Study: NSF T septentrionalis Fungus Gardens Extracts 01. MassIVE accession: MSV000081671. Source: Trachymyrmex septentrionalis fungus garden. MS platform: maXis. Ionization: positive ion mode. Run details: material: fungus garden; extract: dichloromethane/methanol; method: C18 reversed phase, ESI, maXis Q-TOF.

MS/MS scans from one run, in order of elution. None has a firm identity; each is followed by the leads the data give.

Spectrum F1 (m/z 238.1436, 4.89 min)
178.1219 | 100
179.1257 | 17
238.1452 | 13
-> Ion C13H20NO3+, likely [M+H]+ of C13H19NO3; structure open. This scan alone may not settle the call.
Fragment ions: 178.1219 = C11H16NO+ (loss of C2H4O2) | 238.1452 = precursor

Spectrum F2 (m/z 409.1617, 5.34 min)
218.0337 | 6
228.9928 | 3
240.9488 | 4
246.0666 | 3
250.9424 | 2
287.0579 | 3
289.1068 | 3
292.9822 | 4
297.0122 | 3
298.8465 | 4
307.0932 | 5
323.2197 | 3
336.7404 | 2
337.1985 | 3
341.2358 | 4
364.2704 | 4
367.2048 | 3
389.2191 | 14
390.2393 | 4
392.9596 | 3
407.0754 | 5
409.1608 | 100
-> Ion formula probably C22H26NaO6+. This scan alone may not settle the call.

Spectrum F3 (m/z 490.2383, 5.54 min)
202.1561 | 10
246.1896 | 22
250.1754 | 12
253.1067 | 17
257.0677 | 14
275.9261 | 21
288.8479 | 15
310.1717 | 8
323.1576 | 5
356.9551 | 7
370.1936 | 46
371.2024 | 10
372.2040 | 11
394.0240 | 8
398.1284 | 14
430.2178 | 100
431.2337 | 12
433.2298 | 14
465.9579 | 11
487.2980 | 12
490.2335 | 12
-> Ion formula probably C24H37NNaO8+. This scan alone may not settle the call.
